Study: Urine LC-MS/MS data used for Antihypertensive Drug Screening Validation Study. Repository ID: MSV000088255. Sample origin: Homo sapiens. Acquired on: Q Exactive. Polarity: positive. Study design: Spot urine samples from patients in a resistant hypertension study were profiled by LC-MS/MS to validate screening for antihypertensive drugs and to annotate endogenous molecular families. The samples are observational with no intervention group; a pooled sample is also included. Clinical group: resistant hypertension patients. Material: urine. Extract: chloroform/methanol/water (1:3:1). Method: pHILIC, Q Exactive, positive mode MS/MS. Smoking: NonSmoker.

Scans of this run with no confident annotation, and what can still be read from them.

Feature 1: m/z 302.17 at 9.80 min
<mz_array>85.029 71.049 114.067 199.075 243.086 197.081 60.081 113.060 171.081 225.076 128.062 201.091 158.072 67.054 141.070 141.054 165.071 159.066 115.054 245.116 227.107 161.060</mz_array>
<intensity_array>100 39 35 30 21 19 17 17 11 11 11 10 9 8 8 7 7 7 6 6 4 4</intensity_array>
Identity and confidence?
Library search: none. Formula: undetermined. Low-mass fragments fit 141.070 C11H9+, 141.054 C7H9O3+, 115.054 C9H7+, 113.060 C6H9O2+, 85.029 C4H5O2+, 71.049 C4H7O+, 67.054 C5H7+, 60.081 C3H10N+. Often a marker: 85.029 (the acylcarnitine marker); isomers are possible.

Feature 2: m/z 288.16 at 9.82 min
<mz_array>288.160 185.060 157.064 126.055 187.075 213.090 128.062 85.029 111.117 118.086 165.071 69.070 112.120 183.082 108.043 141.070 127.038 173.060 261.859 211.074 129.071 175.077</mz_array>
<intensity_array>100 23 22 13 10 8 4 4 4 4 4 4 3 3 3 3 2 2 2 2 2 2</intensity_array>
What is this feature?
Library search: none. Formula: undetermined. Low-mass fragments fit 141.070 C11H9+, 126.055 C6H8NO2+, 118.086 C5H12NO2+, 85.029 C4H5O2+, 69.070 C5H9+.

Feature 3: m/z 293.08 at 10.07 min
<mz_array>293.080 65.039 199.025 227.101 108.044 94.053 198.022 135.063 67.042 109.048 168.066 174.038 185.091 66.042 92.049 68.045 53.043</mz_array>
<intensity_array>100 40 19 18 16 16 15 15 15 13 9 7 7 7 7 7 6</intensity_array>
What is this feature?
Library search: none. Formula: undetermined. Low-mass fragments fit 168.066 C8H10NO3+, 108.044 C6H6NO+, 65.039 C5H5+.

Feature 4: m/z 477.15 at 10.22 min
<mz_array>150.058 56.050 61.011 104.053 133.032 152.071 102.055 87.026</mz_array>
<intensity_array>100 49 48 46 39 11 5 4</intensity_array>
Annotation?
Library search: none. Formula: undetermined. Low-mass fragments fit 102.055 C4H8NO2+, 56.050 C3H6N+.

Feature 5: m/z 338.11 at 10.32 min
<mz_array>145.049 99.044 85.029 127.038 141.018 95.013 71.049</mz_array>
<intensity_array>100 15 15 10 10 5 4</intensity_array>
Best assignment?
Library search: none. Formula: undetermined. Low-mass fragments fit 145.049 C6H9O4+, 99.044 C5H7O2+, 85.029 C4H5O2+.

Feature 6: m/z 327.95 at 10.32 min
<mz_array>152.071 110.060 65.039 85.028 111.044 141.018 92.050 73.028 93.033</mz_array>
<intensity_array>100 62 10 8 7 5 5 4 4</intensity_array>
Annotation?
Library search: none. Formula: undetermined. Low-mass fragments fit 111.044 C6H7O2+, 110.060 C6H8NO+, 85.028 C4H5O2+, 65.039 C5H5+.

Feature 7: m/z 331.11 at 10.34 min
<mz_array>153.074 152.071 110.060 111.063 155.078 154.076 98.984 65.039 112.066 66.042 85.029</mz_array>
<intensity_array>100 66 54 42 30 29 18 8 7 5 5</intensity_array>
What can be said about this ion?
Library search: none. Formula: undetermined. Low-mass fragments fit 152.071 C8H10NO2+, 110.060 C6H8NO+, 65.039 C5H5+.

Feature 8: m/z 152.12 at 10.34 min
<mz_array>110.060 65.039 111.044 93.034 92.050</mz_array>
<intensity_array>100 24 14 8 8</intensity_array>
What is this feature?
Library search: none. Formula: undetermined. Low-mass fragments fit 92.050 C6H6N+, 65.039 C5H5+.

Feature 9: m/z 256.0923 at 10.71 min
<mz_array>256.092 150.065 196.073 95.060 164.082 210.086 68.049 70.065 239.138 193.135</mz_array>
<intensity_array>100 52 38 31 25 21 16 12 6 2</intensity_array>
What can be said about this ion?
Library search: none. Formula: undetermined. Low-mass fragments fit 164.082 C8H10N3O+, 95.060 C5H7N2+, 70.065 C4H8N+, 68.049 C4H6N+. Often a marker: 70.065 (proline immonium); isomers are possible.

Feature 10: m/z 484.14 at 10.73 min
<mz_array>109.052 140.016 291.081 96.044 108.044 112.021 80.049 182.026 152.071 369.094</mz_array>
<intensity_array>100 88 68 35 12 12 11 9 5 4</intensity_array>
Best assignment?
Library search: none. Formula: undetermined. Low-mass fragments fit 108.044 C6H6NO+, 96.044 C5H6NO+, 80.049 C5H6N+.

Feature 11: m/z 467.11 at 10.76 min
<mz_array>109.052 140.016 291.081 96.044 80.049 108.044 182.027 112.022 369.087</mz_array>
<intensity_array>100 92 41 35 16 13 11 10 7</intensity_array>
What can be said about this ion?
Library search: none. Formula: undetermined. Low-mass fragments fit 108.044 C6H6NO+, 96.044 C5H6NO+, 80.049 C5H6N+.

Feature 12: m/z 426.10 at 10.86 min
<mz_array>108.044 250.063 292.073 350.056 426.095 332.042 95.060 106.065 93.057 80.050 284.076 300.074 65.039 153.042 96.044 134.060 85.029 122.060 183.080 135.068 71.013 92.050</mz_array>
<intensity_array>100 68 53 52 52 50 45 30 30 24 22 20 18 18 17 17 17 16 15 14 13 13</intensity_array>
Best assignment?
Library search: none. Formula: undetermined. Low-mass fragments fit 122.060 C7H8NO+, 108.044 C6H6NO+, 106.065 C7H8N+, 96.044 C5H6NO+, 95.060 C5H7N2+, 92.050 C6H6N+, 85.029 C4H5O2+, 80.050 C5H6N+, 71.013 C3H3O2+, 65.039 C5H5+.

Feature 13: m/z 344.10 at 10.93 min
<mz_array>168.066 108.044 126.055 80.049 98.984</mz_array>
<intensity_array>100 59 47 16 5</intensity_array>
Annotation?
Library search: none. Formula: undetermined. Low-mass fragments fit 168.066 C8H10NO3+, 126.055 C6H8NO2+, 108.044 C6H6NO+, 80.049 C5H6N+.

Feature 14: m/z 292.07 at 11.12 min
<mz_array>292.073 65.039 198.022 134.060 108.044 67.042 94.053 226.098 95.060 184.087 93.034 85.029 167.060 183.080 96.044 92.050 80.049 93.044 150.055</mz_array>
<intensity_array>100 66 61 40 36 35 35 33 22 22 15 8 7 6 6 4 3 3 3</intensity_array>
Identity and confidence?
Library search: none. Formula: undetermined. Low-mass fragments fit 134.060 C8H8NO+, 108.044 C6H6NO+, 96.044 C5H6NO+, 95.060 C5H7N2+, 93.034 C6H5O+, 92.050 C6H6N+, 85.029 C4H5O2+, 65.039 C5H5+.

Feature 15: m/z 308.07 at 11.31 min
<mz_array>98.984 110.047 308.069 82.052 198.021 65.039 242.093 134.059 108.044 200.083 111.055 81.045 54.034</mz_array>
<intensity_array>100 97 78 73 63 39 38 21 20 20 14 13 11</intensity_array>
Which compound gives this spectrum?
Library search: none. Formula: undetermined. Low-mass fragments fit 111.055 C5H7N2O+, 81.045 C4H5N2+, 65.039 C5H5+, 54.034 C3H4N+.

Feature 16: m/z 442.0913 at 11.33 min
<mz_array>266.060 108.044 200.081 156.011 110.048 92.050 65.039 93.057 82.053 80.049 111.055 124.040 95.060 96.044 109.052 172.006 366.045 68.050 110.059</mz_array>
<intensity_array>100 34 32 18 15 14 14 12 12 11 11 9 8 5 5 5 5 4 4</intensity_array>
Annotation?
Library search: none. Formula: undetermined. Low-mass fragments fit 124.040 C6H6NO2+, 111.055 C5H7N2O+, 108.044 C6H6NO+, 96.044 C5H6NO+, 95.060 C5H7N2+, 92.050 C6H6N+, 80.049 C5H6N+, 65.039 C5H5+.

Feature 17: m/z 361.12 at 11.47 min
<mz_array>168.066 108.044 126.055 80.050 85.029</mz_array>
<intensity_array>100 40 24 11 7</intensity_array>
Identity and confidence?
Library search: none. Formula: undetermined. Low-mass fragments fit 168.066 C8H10NO3+, 126.055 C6H8NO2+, 108.044 C6H6NO+, 85.029 C4H5O2+, 80.050 C5H6N+.

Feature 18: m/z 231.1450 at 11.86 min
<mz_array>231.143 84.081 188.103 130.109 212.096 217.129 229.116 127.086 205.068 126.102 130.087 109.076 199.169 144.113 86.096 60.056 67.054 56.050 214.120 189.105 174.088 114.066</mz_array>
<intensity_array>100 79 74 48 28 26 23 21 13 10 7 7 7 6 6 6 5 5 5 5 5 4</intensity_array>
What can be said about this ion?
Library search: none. Formula: undetermined. Low-mass fragments fit 144.113 C6H14N3O+, 126.102 C6H12N3+, 114.066 C4H8N3O+, 109.076 C6H9N2+, 86.096 C5H12N+, 84.081 C5H10N+, 67.054 C5H7+, 56.050 C3H6N+. Often a marker: 84.081 (lysine or pipecolate immonium); isomers are possible.

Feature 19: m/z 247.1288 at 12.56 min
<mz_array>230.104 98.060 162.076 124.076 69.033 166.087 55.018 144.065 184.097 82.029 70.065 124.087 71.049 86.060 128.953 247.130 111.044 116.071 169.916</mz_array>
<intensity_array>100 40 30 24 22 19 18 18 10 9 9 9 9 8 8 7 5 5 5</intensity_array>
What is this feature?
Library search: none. Formula: undetermined. Low-mass fragments fit 162.076 C6H12NO4+, 144.065 C6H10NO3+, 124.087 C6H10N3+, 124.076 C7H10NO+, 98.060 C5H8NO+, 86.060 C4H8NO+, 82.029 C4H4NO+, 71.049 C4H7O+, 70.065 C4H8N+, 69.033 C4H5O+, 55.018 C3H3O+.

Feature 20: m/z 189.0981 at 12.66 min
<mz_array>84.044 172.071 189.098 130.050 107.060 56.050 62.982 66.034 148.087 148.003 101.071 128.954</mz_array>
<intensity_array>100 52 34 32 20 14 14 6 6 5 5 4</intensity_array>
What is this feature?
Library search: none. Formula: undetermined. Low-mass fragments fit 130.050 C5H8NO3+, 107.060 C6H7N2+, 84.044 C4H6NO+, 66.034 C4H4N+, 56.050 C3H6N+. Often a marker: 84.044 (glutamate or glutamine fragment); isomers are possible.

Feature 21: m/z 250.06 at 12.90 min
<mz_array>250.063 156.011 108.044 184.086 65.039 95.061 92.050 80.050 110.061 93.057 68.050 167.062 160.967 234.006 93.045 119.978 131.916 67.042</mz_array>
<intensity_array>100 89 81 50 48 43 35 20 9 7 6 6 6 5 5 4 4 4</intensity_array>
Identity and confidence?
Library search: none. Formula: undetermined. Low-mass fragments fit 108.044 C6H6NO+, 95.061 C5H7N2+, 92.050 C6H6N+, 80.050 C5H6N+, 68.050 C4H6N+, 65.039 C5H5+.

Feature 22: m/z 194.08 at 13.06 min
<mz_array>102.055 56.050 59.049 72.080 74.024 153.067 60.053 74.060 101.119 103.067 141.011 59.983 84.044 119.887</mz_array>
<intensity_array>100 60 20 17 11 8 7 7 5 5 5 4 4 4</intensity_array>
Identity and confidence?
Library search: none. Formula: undetermined. Low-mass fragments fit 102.055 C4H8NO2+, 74.060 C3H8NO+, 74.024 C2H4NO2+, 72.080 C4H10N+, 59.049 C3H7O+, 56.050 C3H6N+.
